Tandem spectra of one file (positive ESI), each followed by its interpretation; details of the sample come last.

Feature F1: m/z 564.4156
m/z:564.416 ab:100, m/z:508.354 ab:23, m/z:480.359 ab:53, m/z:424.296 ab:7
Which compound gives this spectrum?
Tentative composition C35H54N3O3+. (p = 0.52). Retention 23.7 min.
Peak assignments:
424.296 = C26H38N3O2+
480.359 = C30H46N3O2+ (C5H8O lost)
508.354 = C31H46N3O3+ (C4H8 lost)
564.416 = C35H54N3O3+ (precursor)

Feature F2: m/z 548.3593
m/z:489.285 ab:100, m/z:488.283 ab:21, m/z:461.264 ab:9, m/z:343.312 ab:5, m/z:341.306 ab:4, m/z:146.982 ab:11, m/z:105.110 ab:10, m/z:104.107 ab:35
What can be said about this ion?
Tentative composition C26H54NNaO7P+. What was isolated is the M+2 isotope of that ion. Retention 23.8 min.

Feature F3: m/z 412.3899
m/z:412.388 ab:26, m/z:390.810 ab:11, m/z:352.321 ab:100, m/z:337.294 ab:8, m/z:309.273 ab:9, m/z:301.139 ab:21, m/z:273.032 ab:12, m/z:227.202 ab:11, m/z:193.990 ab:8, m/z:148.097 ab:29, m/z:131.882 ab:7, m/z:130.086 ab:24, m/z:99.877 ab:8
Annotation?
Fragments with one fitting formula: 148.097 C6H14NO3+. Formula candidates: C24H50N3O2+ (score 0.08, explains 30%). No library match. Retention 23.9 min.

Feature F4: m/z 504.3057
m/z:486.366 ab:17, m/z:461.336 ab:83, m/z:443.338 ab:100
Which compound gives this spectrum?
Tentative composition C23H48NNaO7P+. This scan alone may not settle the call. Retention 24.0 min.

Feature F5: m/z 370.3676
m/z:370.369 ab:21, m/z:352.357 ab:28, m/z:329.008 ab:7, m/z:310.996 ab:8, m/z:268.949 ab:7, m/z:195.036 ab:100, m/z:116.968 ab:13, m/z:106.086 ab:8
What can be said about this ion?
Tentative composition C23H48NO2+. This scan alone may not settle the call. Much of the strong signal is not assigned to this ion. Retention 24.1 min.

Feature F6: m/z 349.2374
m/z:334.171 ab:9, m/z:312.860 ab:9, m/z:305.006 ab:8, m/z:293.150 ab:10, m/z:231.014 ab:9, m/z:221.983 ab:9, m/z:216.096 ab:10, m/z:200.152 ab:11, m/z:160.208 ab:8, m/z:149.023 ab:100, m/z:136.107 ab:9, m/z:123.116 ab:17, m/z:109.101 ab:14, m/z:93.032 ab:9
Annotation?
Tentative composition C21H33O4+. (p = 0.82). Retention 24.3 min.
Peak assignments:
109.101 = C8H13+
123.116 = C9H15+
149.023 = C8H5O3+
Possible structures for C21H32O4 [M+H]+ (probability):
0.08 2-tridecoxycarbonylbenzoic acid, CCCCCCCCCCCCCOC(=O)c1ccccc1C(=O)O
0.04 2-(3,10-dimethylundecan-4-yloxycarbonyl)benzoic acid, CCC(C)C(CCCCCC(C)C)OC(=O)c1ccccc1C(=O)O
0.03 2-(11-methyldodecoxycarbonyl)benzoic acid, CC(C)CCCCCCCCCCOC(=O)c1ccccc1C(=O)O
0.85 something else

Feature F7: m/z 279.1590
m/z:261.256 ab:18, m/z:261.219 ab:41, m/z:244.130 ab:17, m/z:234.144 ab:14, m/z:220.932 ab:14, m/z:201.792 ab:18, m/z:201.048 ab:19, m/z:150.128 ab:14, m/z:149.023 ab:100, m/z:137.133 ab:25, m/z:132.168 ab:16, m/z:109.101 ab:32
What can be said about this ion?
Ion C16H23O4+, likely [M+H]+ of C16H22O4; structure open. Retention 24.5 min.

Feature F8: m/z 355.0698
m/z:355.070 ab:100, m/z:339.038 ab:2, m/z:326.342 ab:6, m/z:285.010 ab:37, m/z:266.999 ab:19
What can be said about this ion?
Reads as siloxane background ion. (p = 0.95). Retention 24.9 min.

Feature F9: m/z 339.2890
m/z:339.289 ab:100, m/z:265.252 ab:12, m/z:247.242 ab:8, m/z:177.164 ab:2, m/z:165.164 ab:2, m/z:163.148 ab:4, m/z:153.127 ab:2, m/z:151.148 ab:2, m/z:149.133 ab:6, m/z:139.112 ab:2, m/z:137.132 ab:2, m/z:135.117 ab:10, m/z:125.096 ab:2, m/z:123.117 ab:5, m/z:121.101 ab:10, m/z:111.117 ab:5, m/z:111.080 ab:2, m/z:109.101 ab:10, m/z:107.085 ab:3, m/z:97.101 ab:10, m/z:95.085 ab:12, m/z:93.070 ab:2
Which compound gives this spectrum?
Ion C21H39O3+, likely [M+H-H2O]+ of C21H40O4; structure open. (p = 0.84). Retention 24.9 min.
Peak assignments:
93.070 = C7H9+
95.085 = C7H11+
97.101 = C7H13+
107.085 = C8H11+
109.101 = C8H13+
111.080 = C7H11O+
111.117 = C8H15+
121.101 = C9H13+
123.117 = C9H15+
125.096 = C8H13O+
135.117 = C10H15+
137.132 = C10H17+
139.112 = C9H15O+
149.133 = C11H17+
151.148 = C11H19+
153.127 = C10H17O+
163.148 = C12H19+
165.164 = C12H21+
177.164 = C13H21+
247.242 = C18H31+ (C3H8O3 lost)
265.252 = C18H33O+ (C3H6O2 lost)
339.289 = C21H39O3+ (precursor)

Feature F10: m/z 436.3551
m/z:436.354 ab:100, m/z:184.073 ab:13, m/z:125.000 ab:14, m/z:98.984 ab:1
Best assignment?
Ion C23H51NO4P+, likely [M+H]+ of C23H50NO4P; structure open. (p = 0.82). Retention 25.2 min.
Peak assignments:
98.984 = H4O4P+
125.000 = C2H6O4P+
184.073 = C5H15NO4P+
436.354 = C23H51NO4P+ (precursor)
Possible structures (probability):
0.48 2-[hydroxy(octadecoxy)phosphoryl]oxyethyl-trimethylazanium, CCCCCCCCCCCCCCCCCCOP(=O)([O-])OCC[N+](C)(C)C as [M+H]+
0.05 CCCCCCCCCCCCCCCCC(C)OP(=O)(O)OCC[N+](C)(C)C as [M+H]+
0.47 something else

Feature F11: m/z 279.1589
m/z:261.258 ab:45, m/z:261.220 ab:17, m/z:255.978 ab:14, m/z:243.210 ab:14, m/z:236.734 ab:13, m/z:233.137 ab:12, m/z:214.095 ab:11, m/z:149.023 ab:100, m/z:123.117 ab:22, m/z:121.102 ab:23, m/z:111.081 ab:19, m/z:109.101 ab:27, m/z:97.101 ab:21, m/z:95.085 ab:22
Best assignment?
Ion C16H23O4+, likely [M+H]+ of C16H22O4; structure open. Likely class: Benzene and substituted derivatives. (p = 0.82). Retention 25.5 min.
Peak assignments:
95.085 = C7H11+
97.101 = C7H13+
109.101 = C8H13+
111.081 = C7H11O+
121.102 = C9H13+
123.117 = C9H15+
149.023 = C8H5O3+

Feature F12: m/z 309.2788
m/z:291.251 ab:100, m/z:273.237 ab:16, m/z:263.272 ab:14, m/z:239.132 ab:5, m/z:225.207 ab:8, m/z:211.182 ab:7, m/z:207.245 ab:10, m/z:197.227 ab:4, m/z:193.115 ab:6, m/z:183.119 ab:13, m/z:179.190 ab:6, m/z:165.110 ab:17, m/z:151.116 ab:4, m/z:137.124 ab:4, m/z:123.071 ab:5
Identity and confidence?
Tentative composition C20H37O2+. Much of the strong signal is not assigned to this ion. Retention 25.9 min.

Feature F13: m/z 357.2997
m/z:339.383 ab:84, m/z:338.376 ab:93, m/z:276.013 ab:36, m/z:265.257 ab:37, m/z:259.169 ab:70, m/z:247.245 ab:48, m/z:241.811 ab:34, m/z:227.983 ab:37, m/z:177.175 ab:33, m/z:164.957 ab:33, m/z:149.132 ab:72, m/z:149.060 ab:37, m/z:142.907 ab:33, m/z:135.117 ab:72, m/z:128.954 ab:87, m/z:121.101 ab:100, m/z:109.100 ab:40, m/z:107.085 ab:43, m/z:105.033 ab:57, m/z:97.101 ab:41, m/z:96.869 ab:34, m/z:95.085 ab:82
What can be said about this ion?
Ion C21H41O4+, likely [M+H]+ of C21H40O4; structure open. Retention 26.0 min.

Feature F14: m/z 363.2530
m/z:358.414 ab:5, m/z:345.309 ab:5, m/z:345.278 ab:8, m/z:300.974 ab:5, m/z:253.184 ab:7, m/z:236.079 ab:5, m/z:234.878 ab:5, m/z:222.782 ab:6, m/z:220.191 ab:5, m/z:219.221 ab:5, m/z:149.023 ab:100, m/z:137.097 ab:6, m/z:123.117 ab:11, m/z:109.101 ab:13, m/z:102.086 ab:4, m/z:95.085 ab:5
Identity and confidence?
Tentatively Diheptyl phthalate, CCCCCCCOC(=O)c1ccccc1C(=O)OCCCCCCC or a related isomer (C22H34O4, [M+H]+). Likely class: Benzene and substituted derivatives. This scan alone may not settle the call. (p = 0.59). Retention 26.1 min.
Peak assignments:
95.085 = C7H11+
109.101 = C8H13+
123.117 = C9H15+
149.023 = C8H5O3+
Possible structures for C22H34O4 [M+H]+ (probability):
0.28 Diheptyl phthalate, CCCCCCCOC(=O)c1ccccc1C(=O)OCCCCCCC
0.07 Diisoheptyl phthalate, CC(C)CCCCOC(=O)c1ccccc1C(=O)OCCCCC(C)C
0.65 something else

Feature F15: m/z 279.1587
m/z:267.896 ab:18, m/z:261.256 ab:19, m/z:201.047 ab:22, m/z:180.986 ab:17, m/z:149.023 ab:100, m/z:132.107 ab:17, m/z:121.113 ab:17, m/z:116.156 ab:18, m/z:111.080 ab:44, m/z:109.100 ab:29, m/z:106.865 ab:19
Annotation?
Ion C16H23O4+, likely [M+H]+ of C16H22O4; structure open. Likely class: Benzene and substituted derivatives. (p = 0.70). Retention 26.5 min.
Peak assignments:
109.100 = C8H13+
111.080 = C7H11O+
149.023 = C8H5O3+
Possible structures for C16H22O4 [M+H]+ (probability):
0.15 Octyl hydrogen phthalate, CCCCCCCCOC(=O)c1ccccc1C(=O)O
0.05 Diisobutyl phthalate, CC(C)COC(=O)c1ccccc1C(=O)OCC(C)C
0.03 Dibutyl phthalate, CCCCOC(=O)c1ccccc1C(=O)OCCCC
0.77 something else

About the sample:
Organism or sample type: Homo sapiens
Acquired on: LTQ Orbitrap Velos
Treatment: MERS-CoV delta4b mutant infection
Method: lipidomics, positive mode
Material: Calu-3 2B4 cells
Time: 0 hours
Project: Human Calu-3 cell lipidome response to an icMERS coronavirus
